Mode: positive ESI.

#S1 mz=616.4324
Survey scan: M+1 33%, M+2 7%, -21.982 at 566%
x=616.437 y=97 id=precursor; x=557.360 y=854 id=C28H55NaO7P+ (C3H9N lost); x=469.981 y=68; x=411.384 y=92 id=C26H51O3+; x=399.861 y=68; x=343.394 y=63; x=269.328 y=61; x=260.201 y=60; x=146.983 y=86 id=C2H5NaO4P+; x=130.976 y=80; x=104.107 y=999 id=C5H14NO+; x=91.953 y=115; x=91.949 y=69; x=86.097 y=126 id=C5H12N+; x=61.928 y=61; x=51.037 y=48
Best ion formula, uncertain: C31H64NNaO7P+. Estimated probability 0.64. Elutes at 6.6 min. CE 27.5.

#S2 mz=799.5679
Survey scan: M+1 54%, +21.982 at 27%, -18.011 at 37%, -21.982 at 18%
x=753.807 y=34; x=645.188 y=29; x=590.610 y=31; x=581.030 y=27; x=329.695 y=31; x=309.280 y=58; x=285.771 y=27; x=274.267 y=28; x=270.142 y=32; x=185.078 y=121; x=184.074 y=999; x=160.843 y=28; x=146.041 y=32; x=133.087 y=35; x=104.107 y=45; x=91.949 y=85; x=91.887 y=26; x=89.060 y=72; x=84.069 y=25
Probably PC 36:4;O, C44H80NO9P, as [M+H]+. What was isolated is the M+1 isotope of that ion. Estimated probability 0.80. Elutes at 6.3 min. CE 27.5.

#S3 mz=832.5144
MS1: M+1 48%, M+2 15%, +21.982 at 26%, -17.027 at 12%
x=647.497 y=156; x=558.508 y=128; x=424.691 y=119; x=361.276 y=284 id=C23H37O3+; x=309.279 y=125 id=C20H37O2+; x=262.073 y=116 id=C13H12NO5+; x=203.181 y=220 id=C15H23+; x=184.074 y=999 id=C5H15NO4P+; x=133.102 y=119 id=C10H13+; x=119.086 y=141 id=C9H11+; x=109.101 y=115 id=C8H13+; x=107.086 y=108 id=C8H11+; x=105.071 y=148 id=C8H9+; x=97.065 y=125 id=C6H9O+; x=95.086 y=242 id=C7H11+; x=93.070 y=164 id=C7H9+; x=91.954 y=252; x=91.948 y=255; x=91.054 y=209 id=C7H7+; x=89.060 y=132; x=87.905 y=100; x=81.070 y=249 id=C6H9+; x=79.055 y=304 id=C6H7+; x=78.925 y=106; x=67.054 y=132 id=C5H7+
Tentatively the lipid PS 40:8 (C46H74NO10P, [M+H]+). Estimated probability 0.51. Elutes at 6.8 min. CE 27.5.

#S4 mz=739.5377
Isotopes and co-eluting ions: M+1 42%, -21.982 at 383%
x=680.466 y=329 id=C36H68NNaO7P+ (C3H9N lost); x=556.472 y=999; x=424.291 y=66; x=368.211 y=65; x=365.245 y=76; x=164.805 y=64; x=151.092 y=56; x=146.982 y=101 id=C2H5NaO4P+; x=118.067 y=58; x=91.954 y=178; x=86.097 y=199 id=C5H12N+
Probably SM 34:2;O3, C39H77N2O7P, as [M+Na]+. Estimated probability 0.78. Elutes at 6.7 min. CE 27.5.

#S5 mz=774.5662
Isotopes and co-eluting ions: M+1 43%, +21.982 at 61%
x=753.448 y=49; x=602.661 y=41; x=392.861 y=41; x=340.038 y=44; x=282.341 y=51; x=230.905 y=45; x=184.074 y=999 id=C5H15NO4P+; x=97.065 y=39; x=91.955 y=57; x=91.950 y=93; x=89.060 y=79
Best ion formula, uncertain: C42H81NO9P+. Class: Glycerophospholipids. Estimated probability 0.71. Elutes at 6.6 min. CE 27.5.

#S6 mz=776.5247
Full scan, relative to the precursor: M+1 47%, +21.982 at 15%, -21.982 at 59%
x=184.074 y=999 id=C5H15NO4P+; x=146.982 y=27; x=125.001 y=22; x=91.954 y=46; x=89.060 y=23; x=86.097 y=41 id=C5H12N+
Ion C44H75NO8P+, likely [M+H]+ of C44H74NO8P; structure open. Class: Glycerophospholipids. This scan alone may not settle the call. Estimated probability 0.89. Elutes at 6.7 min. CE 27.5.

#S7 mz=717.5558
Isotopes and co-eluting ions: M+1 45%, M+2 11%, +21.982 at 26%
x=184.074 y=999 id=C5H15NO4P+; x=86.097 y=39
Ion C39H78N2O7P+, likely [M+H]+ of C39H77N2O7P; structure open. Estimated probability 0.89. Elutes at 6.7 min. CE 27.5.

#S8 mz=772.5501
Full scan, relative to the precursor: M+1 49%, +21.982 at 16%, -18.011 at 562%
x=184.074 y=999 id=C5H15NO4P+; x=125.000 y=31; x=91.952 y=46; x=86.097 y=33
Probably PC 34:3;O, C42H78NO9P, as [M+H]+. Estimated probability 0.86. Elutes at 6.8 min. CE 27.5.

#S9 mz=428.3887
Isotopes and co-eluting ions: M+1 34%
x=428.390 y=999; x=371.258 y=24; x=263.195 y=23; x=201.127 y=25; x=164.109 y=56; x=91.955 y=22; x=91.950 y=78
Best ion formula, uncertain: C29H50NO+. This ion alone may not settle the call. Elutes at 6.4 min. CE 27.5.

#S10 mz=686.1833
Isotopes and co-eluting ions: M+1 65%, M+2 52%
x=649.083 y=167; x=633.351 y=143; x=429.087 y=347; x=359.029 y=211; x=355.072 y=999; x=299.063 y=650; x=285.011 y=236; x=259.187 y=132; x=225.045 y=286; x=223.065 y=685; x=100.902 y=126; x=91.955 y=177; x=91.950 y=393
Reads as siloxane background ion. Estimated probability 0.95. Elutes at 6.5 min. CE 27.5.

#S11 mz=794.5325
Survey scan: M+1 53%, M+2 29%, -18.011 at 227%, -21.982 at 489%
x=735.577 y=243; x=735.465 y=999 id=C39H69NaO9P+ (C3H9N lost); x=692.405 y=207; x=669.618 y=214; x=641.569 y=210; x=611.465 y=854; x=470.404 y=239; x=441.232 y=246; x=377.268 y=471; x=355.287 y=252 id=C21H39O4+; x=327.054 y=190; x=257.189 y=214; x=184.074 y=452; x=146.982 y=406 id=C2H5NaO4P+; x=135.978 y=202; x=110.968 y=188; x=91.954 y=332; x=91.948 y=449; x=86.097 y=556 id=C5H12N+; x=78.110 y=180; x=69.073 y=180
Best ion formula, uncertain: C42H78NNaO9P+. Estimated probability 0.74. Elutes at 6.9 min. CE 27.5.

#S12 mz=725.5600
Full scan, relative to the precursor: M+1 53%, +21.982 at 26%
x=643.318 y=35; x=328.081 y=29; x=184.074 y=999 id=C5H15NO4P+; x=133.087 y=30; x=125.000 y=29; x=91.955 y=34; x=91.950 y=59; x=89.060 y=30; x=89.014 y=26; x=86.097 y=54 id=C5H12N+
Probably SM 36:4;O2, C41H77N2O6P, as [M+H]+. Estimated probability 0.88. Elutes at 6.5 min. CE 27.5.

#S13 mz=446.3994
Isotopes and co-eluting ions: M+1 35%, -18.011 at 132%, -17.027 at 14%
x=428.390 y=999 id=C29H50NO+ (H2O lost); x=91.950 y=295; x=88.925 y=49; x=60.048 y=49
Best ion formula, uncertain: C29H52NO2+. Estimated probability 0.88. Elutes at 6.4 min. CE 27.5.

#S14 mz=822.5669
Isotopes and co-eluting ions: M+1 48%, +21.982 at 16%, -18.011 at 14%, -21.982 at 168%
x=639.496 y=81; x=484.061 y=45; x=379.701 y=41; x=221.050 y=43; x=184.074 y=999 id=C5H15NO4P+; x=153.128 y=35; x=134.873 y=35; x=93.961 y=33; x=91.955 y=77; x=91.949 y=79; x=89.060 y=72; x=86.097 y=80 id=C5H12N+
Tentatively the lipid PC 38:6;O (C46H80NO9P, [M+H]+). Estimated probability 0.57. Elutes at 6.5 min. CE 27.5.

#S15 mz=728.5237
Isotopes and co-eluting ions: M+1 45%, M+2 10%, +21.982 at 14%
x=184.074 y=999 id=C5H15NO4P+; x=91.950 y=39; x=86.097 y=42 id=C5H12N+
Ion C40H75NO8P+, likely [M+H]+ of C40H74NO8P; structure open. Estimated probability 0.72. Elutes at 6.8 min. CE 27.5.

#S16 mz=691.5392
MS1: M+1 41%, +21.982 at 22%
x=184.074 y=999 id=C5H15NO4P+; x=91.950 y=62; x=86.097 y=50 id=C5H12N+
Probably SM 32:1;O3, C37H75N2O7P, as [M+H]+. This scan alone may not settle the call. Estimated probability 0.75. Elutes at 6.5 min. CE 27.5.

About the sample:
Sample origin: Mus musculus
MS platform: Thermo Q Exactive Orbitrap
Material: blood plasma
Medium: high-fat diet
Treatment: vehicle
Run details: sample source: Plasma; diet: HFD; chromatography: Reversed phase; Thermo Acclaim C30 (150 x 2.1mm,3um)
Project: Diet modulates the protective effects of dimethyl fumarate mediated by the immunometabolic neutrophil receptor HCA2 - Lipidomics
